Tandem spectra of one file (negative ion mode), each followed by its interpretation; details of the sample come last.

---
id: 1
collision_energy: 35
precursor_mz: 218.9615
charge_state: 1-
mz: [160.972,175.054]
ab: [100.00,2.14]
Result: Best ion formula, uncertain: C8H5Cl2O3-. Much of the strong signal is not assigned to this ion. tR 272 s.

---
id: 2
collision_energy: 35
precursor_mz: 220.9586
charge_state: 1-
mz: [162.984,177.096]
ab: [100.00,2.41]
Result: Best ion formula, uncertain: C8H5Cl2O3-. The selected precursor is its M+2 isotope peak. tR 272 s.

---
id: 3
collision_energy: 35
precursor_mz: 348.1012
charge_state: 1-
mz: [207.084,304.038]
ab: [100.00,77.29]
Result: [M-H]- of C16H19N3O4S; a weak lead is Ampicillin, CC1(C)SC2C(NC(=O)C(N)c3ccccc3)C(=O)N2C1C(=O)O or something close to it. A better scan would help confirm this. tR 274 s.
Candidates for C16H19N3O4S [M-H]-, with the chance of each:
  Ampicillin, CC1(C)SC2C(NC(=O)C(N)c3ccccc3)C(=O)N2C1C(=O)O, p=0.56
  CC1(C)SC2CN(NC(=O)Cc3ccccc3)C(=O)N2C1C(=O)O, p=0.06
  Penicillin T, CC1(C)SC2C(NC(=O)Cc3ccc(N)cc3)C(=O)N2C1C(=O)O, p=0.06
  cephradine, CC1=C(C(=O)O)N2C(=O)C(NC(=O)C(N)C3=CCC=CC3)C2SC1, p=0.04
  not listed, p=0.28
Annotated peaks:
  304.038 C13H10N3O4S-
  207.084 C12H15OS-

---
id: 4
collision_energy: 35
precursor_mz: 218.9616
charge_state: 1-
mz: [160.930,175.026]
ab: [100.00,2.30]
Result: Composition C8H5Cl2O3-; not identified further. A better scan would help confirm this. Much of the strong signal is not assigned to this ion. tR 274 s.

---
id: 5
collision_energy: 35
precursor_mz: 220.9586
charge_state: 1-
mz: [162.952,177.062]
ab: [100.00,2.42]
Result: Composition C8H5Cl2O3-; not identified further. The selected precursor is its M+2 isotope peak. tR 274 s.

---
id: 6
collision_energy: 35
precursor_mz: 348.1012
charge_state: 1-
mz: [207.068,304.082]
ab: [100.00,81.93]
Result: [M-H]- of C16H19N3O4S; a weak lead is Ampicillin, CC1(C)SC2C(NC(=O)C(N)c3ccccc3)C(=O)N2C1C(=O)O or something close to it. A better scan would help confirm this. tR 275 s.
Candidates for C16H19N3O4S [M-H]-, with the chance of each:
  Ampicillin, CC1(C)SC2C(NC(=O)C(N)c3ccccc3)C(=O)N2C1C(=O)O, p=0.56
  CC1(C)SC2CN(NC(=O)Cc3ccccc3)C(=O)N2C1C(=O)O, p=0.06
  Penicillin T, CC1(C)SC2C(NC(=O)Cc3ccc(N)cc3)C(=O)N2C1C(=O)O, p=0.06
  cephradine, CC1=C(C(=O)O)N2C(=O)C(NC(=O)C(N)C3=CCC=CC3)C2SC1, p=0.04
  not listed, p=0.28
Annotated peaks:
  207.068 C11H11O4-

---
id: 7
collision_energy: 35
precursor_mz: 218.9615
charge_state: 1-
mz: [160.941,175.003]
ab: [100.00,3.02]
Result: Composition C8H5Cl2O3-; not identified further. A better scan would help confirm this. Much of the strong signal is not assigned to this ion. tR 276 s.

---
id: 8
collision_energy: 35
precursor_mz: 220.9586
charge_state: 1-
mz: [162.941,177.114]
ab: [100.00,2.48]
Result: Best ion formula, uncertain: C8H5Cl2O3-. The selected precursor is its M+2 isotope peak. tR 276 s.

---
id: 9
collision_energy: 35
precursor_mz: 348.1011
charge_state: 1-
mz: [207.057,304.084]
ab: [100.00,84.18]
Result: [M-H]- of C16H19N3O4S; a weak lead is Ampicillin, CC1(C)SC2C(NC(=O)C(N)c3ccccc3)C(=O)N2C1C(=O)O or something close to it. A better scan would help confirm this. tR 277 s.
Candidates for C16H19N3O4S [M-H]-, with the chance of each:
  Ampicillin, CC1(C)SC2C(NC(=O)C(N)c3ccccc3)C(=O)N2C1C(=O)O, p=0.56
  CC1(C)SC2CN(NC(=O)Cc3ccccc3)C(=O)N2C1C(=O)O, p=0.06
  Penicillin T, CC1(C)SC2C(NC(=O)Cc3ccc(N)cc3)C(=O)N2C1C(=O)O, p=0.06
  cephradine, CC1=C(C(=O)O)N2C(=O)C(NC(=O)C(N)C3=CCC=CC3)C2SC1, p=0.04
  not listed, p=0.28
Annotated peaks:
  207.057 C13H7N2O-

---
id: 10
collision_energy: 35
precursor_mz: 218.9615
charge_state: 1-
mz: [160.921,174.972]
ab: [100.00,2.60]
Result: Best ion formula, uncertain: C8H5Cl2O3-. A better scan would help confirm this. Much of the strong signal is not assigned to this ion. tR 278 s.

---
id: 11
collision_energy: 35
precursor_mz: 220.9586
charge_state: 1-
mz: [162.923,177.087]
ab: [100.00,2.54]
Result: Best ion formula, uncertain: C8H5Cl2O3-. The selected precursor is its M+2 isotope peak. tR 278 s.

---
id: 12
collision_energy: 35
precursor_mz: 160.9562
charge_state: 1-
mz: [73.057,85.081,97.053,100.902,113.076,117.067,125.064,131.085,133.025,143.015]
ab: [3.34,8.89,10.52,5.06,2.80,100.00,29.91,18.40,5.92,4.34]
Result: Best ion formula, uncertain: C6H3Cl2O-. Possibly formed in the source. Much of the strong signal is not assigned to this ion. tR 278 s.

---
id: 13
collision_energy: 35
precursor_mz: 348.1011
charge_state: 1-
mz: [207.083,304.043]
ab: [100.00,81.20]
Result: [M-H]- of C16H19N3O4S; a weak lead is Ampicillin, CC1(C)SC2C(NC(=O)C(N)c3ccccc3)C(=O)N2C1C(=O)O or something close to it. A better scan would help confirm this. tR 279 s.
Candidates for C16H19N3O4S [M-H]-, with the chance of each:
  Ampicillin, CC1(C)SC2C(NC(=O)C(N)c3ccccc3)C(=O)N2C1C(=O)O, p=0.56
  CC1(C)SC2CN(NC(=O)Cc3ccccc3)C(=O)N2C1C(=O)O, p=0.06
  Penicillin T, CC1(C)SC2C(NC(=O)Cc3ccc(N)cc3)C(=O)N2C1C(=O)O, p=0.06
  cephradine, CC1=C(C(=O)O)N2C(=O)C(NC(=O)C(N)C3=CCC=CC3)C2SC1, p=0.04
  not listed, p=0.28

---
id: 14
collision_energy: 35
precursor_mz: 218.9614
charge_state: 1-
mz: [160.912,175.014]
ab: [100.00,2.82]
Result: Best ion formula, uncertain: C8H5Cl2O3-. A better scan would help confirm this. Much of the strong signal is not assigned to this ion. tR 279 s.

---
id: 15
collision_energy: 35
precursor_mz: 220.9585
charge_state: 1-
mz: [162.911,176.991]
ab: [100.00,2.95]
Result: Best ion formula, uncertain: C8H5Cl2O3-. The selected precursor is its M+2 isotope peak. tR 280 s.

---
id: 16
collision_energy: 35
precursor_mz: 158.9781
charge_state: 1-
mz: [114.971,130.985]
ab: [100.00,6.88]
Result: Reads as inorganic or metal-containing ion. A better scan would help confirm this. tR 280 s.

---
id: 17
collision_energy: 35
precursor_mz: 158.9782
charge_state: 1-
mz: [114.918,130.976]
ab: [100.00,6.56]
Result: Reads as inorganic or metal-containing ion. A better scan would help confirm this. tR 281 s.

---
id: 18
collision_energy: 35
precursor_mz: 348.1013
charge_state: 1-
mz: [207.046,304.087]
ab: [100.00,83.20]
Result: [M-H]- of C16H19N3O4S; a weak lead is Ampicillin, CC1(C)SC2C(NC(=O)C(N)c3ccccc3)C(=O)N2C1C(=O)O or something close to it. A better scan would help confirm this. tR 281 s.
Candidates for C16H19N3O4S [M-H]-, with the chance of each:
  Ampicillin, CC1(C)SC2C(NC(=O)C(N)c3ccccc3)C(=O)N2C1C(=O)O, p=0.56
  CC1(C)SC2CN(NC(=O)Cc3ccccc3)C(=O)N2C1C(=O)O, p=0.06
  Penicillin T, CC1(C)SC2C(NC(=O)Cc3ccc(N)cc3)C(=O)N2C1C(=O)O, p=0.06
  cephradine, CC1=C(C(=O)O)N2C(=O)C(NC(=O)C(N)C3=CCC=CC3)C2SC1, p=0.04
  not listed, p=0.28

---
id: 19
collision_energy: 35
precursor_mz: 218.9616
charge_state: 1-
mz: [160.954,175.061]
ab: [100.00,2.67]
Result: Composition C8H5Cl2O3-; not identified further. A better scan would help confirm this. Much of the strong signal is not assigned to this ion. tR 282 s.

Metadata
Listed for the study as a whole: Jatropha curcas, blank sample
Instrument: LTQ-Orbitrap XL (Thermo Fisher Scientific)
This injection: tissue: fruit; isolate: KDRI2022_SE15_JC0002; organism: Jatropha curcas; dev stage: stage 2
Dataset: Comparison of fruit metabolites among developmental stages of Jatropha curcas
